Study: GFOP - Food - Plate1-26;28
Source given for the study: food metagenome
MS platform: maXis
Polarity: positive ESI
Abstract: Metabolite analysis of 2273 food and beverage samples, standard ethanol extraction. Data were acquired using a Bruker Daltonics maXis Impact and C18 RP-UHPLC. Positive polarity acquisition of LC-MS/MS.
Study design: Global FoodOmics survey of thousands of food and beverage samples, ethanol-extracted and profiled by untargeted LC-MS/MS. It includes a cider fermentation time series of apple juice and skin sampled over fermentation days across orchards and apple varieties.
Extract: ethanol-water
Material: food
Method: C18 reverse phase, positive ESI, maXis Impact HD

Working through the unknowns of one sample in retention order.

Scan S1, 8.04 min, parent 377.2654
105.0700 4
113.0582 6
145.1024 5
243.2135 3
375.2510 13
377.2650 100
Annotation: Tentative composition C21H38NaO4+. This scan alone may not settle the call.

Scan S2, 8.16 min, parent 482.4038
89.0592 37
133.0864 100
177.1097 65
283.1722 81 C12H27O7+
339.2947 30
365.1549 27
421.2937 42
Annotation: Ion C25H56NO7+, likely [M+NH4]+ of C25H52O7; structure open. Class: Organooxygen compounds. This scan alone may not settle the call. (p = 0.84).
Candidates for C25H52O7 [M+NH4]+, with the chance of each: CCCCCCCCCCCCCOCCOCCOCCOCCOCCOCCO 0.22; CCCCCCCCCCCC(C)OCCOCCOCCOCCOCCOCCO (in silico) 0.06; something else 0.72

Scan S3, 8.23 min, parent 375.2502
95.0477 4
113.0606 10 C6H9O2+
125.0206 3 C4H6NaO3+
131.0871 3 C10H11+
133.1016 3 C10H13+
293.2476 2
297.2091 2 C17H29O4+ (C4H7Na lost)
315.2193 2
375.2495 100 precursor
Annotation: Tentative composition C21H36NaO4+. This scan alone may not settle the call. (p = 0.79)

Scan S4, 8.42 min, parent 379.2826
93.0700 10 C7H9+
95.0492 48 C6H7O+
95.0857 10 C7H11+
107.0853 10 C8H11+
113.0592 100 C6H9O2+
114.0634 9
121.1008 11 C9H13+
131.0854 10 C10H11+
133.1005 12 C10H13+
135.1165 12 C10H15+
145.1012 10 C11H13+
147.1168 9 C11H15+
219.2110 10 C16H27+
301.2513 13 C21H33O+ (C2H6O3 lost)
Annotation: Ion C23H39O4+, likely [M+H]+ of C23H38O4; structure open. (p = 0.71).
Candidates for C23H38O4 [M+H]+, with the chance of each: Persenone A, CCCCCC=CCC=CCCCCCC=CC(=O)CC(O)COC(C)=O 0.49; something else 0.51

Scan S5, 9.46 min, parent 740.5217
120.9661 5
164.0079 13
263.2368 5 C18H31O+
306.2791 100 C20H36NO+
307.2807 18
337.2734 5 C21H37O3+
575.5081 7 C37H67O4+
597.4850 14
599.5018 10 C39H67O4+
601.5153 25
602.5245 6
603.5352 14 C39H71O4+
695.4630 8 C39H68O8P+ (C2H7N lost)
738.5062 13
Annotation: Likely LNAPE 18:2/N-18:2, CCCCCC=CCC=CCCCCCCCC(=O)NCCOP(=O)(O)OCC(O)COC(=O)CCCCCCCC=CCC=CCCCCC or a close isomer (C41H74NO8P, [M+H]+). Class: Glycerophospholipids. (p = 0.75).
Candidates for C41H74NO8P [M+H]+, with the chance of each: LNAPE 18:2/N-18:2, CCCCCC=CCC=CCCCCCCCC(=O)NCCOP(=O)(O)OCC(O)COC(=O)CCCCCCCC=CCC=CCCCCC 0.75; something else 0.25

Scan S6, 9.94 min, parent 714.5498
233.2245 4 C17H29+
250.2524 13 C17H32N+
262.2529 100 C18H32N+
263.2563 23
272.2574 6 C16H34NO2+
280.2638 15 C18H34NO+
504.4773 6 C33H62NO2+
516.4767 21 C34H62NO2+
517.4806 9
518.4930 6 C34H64NO2+
534.4861 16 C34H64NO3+
535.4916 6
575.5024 15 C37H67O4+
696.5374 7 C40H74NO8+ (H2O lost)
Annotation: A weak lead: HexCer 34:2;O3, C40H75NO9, [M+H]+. (p = 0.53)

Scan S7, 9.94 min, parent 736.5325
87.0444 2 C4H7O2+
108.0865 1
184.0750 3
306.2788 11
307.2822 2
554.5081 1
599.5001 1
601.5121 2 C37H70NaO4+
736.5311 100 precursor
Annotation: Likely the lipid HexCer 34:2;O3 (C40H75NO9, [M+Na]+). This ion alone may not settle the call. (p = 0.82)

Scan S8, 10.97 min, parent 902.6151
157.1027 3 C12H13+
175.1331 3 C9H19O3+
447.2968 4 C23H43O8+
505.3306 4 C26H50O7P+
563.3711 6 C29H56O8P+
679.4529 3 C35H68O10P+
737.5057 4
795.5362 3 C41H80O12P+
900.6476 4
902.6207 100 precursor
Annotation: Tentative composition C48H89NO12P+. This scan alone may not settle the call. (p = 0.73)

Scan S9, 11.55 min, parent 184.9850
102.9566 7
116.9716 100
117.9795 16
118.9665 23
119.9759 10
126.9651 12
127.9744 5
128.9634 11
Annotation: Likely inorganic or metal-containing ion. (p = 0.80)

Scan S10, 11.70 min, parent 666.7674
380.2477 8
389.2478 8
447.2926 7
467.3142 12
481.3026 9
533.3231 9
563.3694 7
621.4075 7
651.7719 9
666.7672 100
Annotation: Likely inorganic or metal-containing ion. This scan alone may not settle the call. (p = 0.66)

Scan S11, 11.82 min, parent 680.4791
439.2063 25 C26H32O4P+
440.2002 3
495.2653 95 C30H40O4P+
496.2679 34
497.2731 11
551.3282 92 C34H48O4P+
552.3331 38
553.3282 7
607.3906 100 C38H56O4P+ (C4H11N lost)
608.3945 41
609.3929 7
663.4517 68 C42H64O4P+ (NH3 lost)
664.4566 41
665.4618 9
Annotation: [M+NH4]+ of C42H63O4P, probably Tris(2,4-di-tert-butylphenyl)phosphate, CC(C)(C)c1ccc(OP(=O)(Oc2ccc(C(C)(C)C)cc2C(C)(C)C)Oc2ccc(C(C)(C)C)cc2C(C)(C)C)c(C(C)(C)C)c1. Class: Organic phosphoric acids and derivatives. (p = 0.80).
Candidates for C42H63O4P [M+NH4]+, with the chance of each: Tris(2,4-di-tert-butylphenyl)phosphate, CC(C)(C)c1ccc(OP(=O)(Oc2ccc(C(C)(C)C)cc2C(C)(C)C)Oc2ccc(C(C)(C)C)cc2C(C)(C)C)c(C(C)(C)C)c1 0.80; something else 0.20

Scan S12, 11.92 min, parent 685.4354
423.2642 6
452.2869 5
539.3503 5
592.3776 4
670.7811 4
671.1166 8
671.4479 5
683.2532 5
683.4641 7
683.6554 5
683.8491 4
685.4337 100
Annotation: Tentative composition C42H63NaO4P+. This ion alone may not settle the call.

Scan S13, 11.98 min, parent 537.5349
281.2942 15 C18H37N2+
282.2210 2
282.2793 100 C18H36NO+
283.2820 21
299.3051 18 C18H39N2O+
300.3126 6
310.3108 2
537.5316 5 precursor
Annotation: Tentatively N-[2-(hexadecanoylamino)ethyl]hexadecanamide, CCCCCCCCCCCCCCCC(=O)NCCNC(=O)CCCCCCCCCCCCCCC or a related isomer (C34H68N2O2, [M+H]+). Class: Fatty Acyls. (p = 0.68).
Candidates for C34H68N2O2 [M+H]+, with the chance of each: N-[2-(hexadecanoylamino)ethyl]hexadecanamide, CCCCCCCCCCCCCCCC(=O)NCCNC(=O)CCCCCCCCCCCCCCC 0.68; something else 0.32

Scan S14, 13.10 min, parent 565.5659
226.9495 5
281.2943 12 C18H37N2+
282.2797 97 C18H36NO+
283.2826 17
299.3062 33 C18H39N2O+
309.3292 15 C20H41N2+
310.2552 5
310.3104 100 C20H40NO+
311.3139 19
312.3171 5
327.3389 21 C20H43N2O+
328.3416 6
563.3830 7
565.5645 8 precursor
Annotation: Tentatively N-[2-(hexadecanoylamino)ethyl]octadecanamide, CCCCCCCCCCCCCCCCCC(=O)NCCNC(=O)CCCCCCCCCCCCCCC or a related isomer (C36H72N2O2, [M+H]+). (p = 0.64).
Candidates for C36H72N2O2 [M+H]+, with the chance of each: N-[2-(hexadecanoylamino)ethyl]octadecanamide, CCCCCCCCCCCCCCCCCC(=O)NCCNC(=O)CCCCCCCCCCCCCCC 0.64; something else 0.36

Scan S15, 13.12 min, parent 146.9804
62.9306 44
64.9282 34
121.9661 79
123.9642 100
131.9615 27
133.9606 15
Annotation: Likely inorganic or metal-containing ion. (p = 0.80)

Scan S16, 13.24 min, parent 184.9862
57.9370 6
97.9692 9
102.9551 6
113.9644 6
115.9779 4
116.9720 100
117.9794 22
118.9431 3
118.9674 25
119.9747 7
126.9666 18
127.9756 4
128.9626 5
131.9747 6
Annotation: Likely inorganic or metal-containing ion. (p = 0.80)
